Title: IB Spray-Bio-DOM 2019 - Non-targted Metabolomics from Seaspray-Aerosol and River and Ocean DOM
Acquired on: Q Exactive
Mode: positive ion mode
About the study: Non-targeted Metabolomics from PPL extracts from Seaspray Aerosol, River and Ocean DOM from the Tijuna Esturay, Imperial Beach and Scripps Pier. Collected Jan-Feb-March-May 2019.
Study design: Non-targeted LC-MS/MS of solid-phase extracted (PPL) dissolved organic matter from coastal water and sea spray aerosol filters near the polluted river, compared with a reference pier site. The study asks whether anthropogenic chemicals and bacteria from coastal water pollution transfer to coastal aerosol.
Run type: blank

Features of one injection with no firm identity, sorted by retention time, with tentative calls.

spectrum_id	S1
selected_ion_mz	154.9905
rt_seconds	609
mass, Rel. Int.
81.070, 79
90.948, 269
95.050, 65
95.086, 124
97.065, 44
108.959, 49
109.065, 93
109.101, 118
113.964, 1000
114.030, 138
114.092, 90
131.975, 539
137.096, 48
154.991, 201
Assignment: Probably not a sample metabolite as such: iron adduct ion, FeC4H7N2O+.

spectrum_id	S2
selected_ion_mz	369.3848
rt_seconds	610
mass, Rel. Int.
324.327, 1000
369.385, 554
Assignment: [M+H]+ of C23H48N2O; probably Stearamidopropyl dimethylamine, CCCCCCCCCCCCCCCCCC(=O)NCCCN(C)C or a near isomer. Likely class: Fatty Acyls.
Chance of each structure for C23H48N2O [M+H]+: Stearamidopropyl dimethylamine, CCCCCCCCCCCCCCCCCC(=O)NCCCN(C)C: 81%; something else: 19%
Peaks: m/z 324.327 C21H42NO+; m/z 369.385 precursor

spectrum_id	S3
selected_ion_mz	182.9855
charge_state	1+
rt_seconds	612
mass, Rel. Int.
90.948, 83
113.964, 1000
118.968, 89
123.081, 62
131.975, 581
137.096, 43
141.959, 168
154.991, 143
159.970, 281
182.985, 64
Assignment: Likely inorganic or metal-containing ion. A better scan would help confirm this.

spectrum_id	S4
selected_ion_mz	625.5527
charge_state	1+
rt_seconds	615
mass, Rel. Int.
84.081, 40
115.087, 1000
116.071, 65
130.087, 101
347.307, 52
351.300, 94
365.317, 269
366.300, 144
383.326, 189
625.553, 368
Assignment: Likely formula C37H72N2O5 ([M+H]+, ion C37H73N2O5+). Likely class: Carboxylic acids and derivatives.
Chance of each structure for C37H72N2O5 [M+H]+: Ornithine-containing lipid, CC(C)CCCCCCCCCCCC(=O)OC(CCCCCCCCCCCC(C)C)CC(=O)NC(CCCN)C(=O)O: 14%; CCCCCCCCCCCCCCCC(=O)OC(CCCCCCCC)CCCCCCC(=O)NC(CCCN)C(=O)O: 4%; something else: 82%
Peaks: m/z 84.081 C5H10N+; m/z 115.087 C5H11N2O+; m/z 116.071 C5H10NO2+; m/z 130.087 C6H12NO2+; m/z 351.300 C21H39N2O2+; m/z 365.317 C22H41N2O2+; m/z 366.300 C22H40NO3+; m/z 383.326 C22H43N2O3+; m/z 625.553 precursor

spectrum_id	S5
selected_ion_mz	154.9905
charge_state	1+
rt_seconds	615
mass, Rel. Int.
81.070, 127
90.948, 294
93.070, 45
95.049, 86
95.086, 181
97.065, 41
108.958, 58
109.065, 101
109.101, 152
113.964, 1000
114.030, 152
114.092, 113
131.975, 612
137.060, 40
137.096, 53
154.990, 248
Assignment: Probably not a sample metabolite as such: iron adduct ion, FeC4H7N2O+.

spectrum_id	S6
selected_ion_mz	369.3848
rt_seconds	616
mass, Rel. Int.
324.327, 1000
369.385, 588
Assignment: [M+H]+ of C23H48N2O; probably Stearamidopropyl dimethylamine, CCCCCCCCCCCCCCCCCC(=O)NCCCN(C)C or a near isomer. Likely class: Fatty Acyls. A better scan would help confirm this.
Chance of each structure for C23H48N2O [M+H]+: Stearamidopropyl dimethylamine, CCCCCCCCCCCCCCCCCC(=O)NCCCN(C)C: 77%; something else: 23%
Peaks: m/z 324.327 C21H42NO+; m/z 369.385 precursor

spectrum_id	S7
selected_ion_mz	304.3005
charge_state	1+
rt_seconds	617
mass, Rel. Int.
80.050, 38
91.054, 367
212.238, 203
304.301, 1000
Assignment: Likely formula C21H38N ([M]+, ion C21H38N+). Likely class: Benzene and substituted derivatives.
Chance of each structure for C21H38N [M]+: Benzododecinium, CCCCCCCCCCCC[N+](C)(C)Cc1ccccc1: 30%; benzyl-dodecan-2-yl-dimethylazanium, CCCCCCCCCCC(C)[N+](C)(C)Cc1ccccc1: 5%; something else: 65%
Peaks: m/z 80.050 C5H6N+; m/z 91.054 C7H7+; m/z 212.238 C14H30N+; m/z 304.301 precursor

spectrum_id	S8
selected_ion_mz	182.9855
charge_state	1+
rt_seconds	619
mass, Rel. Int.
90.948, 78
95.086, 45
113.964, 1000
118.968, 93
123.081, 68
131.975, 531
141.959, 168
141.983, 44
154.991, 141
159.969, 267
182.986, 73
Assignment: Likely inorganic or metal-containing ion. A better scan would help confirm this.
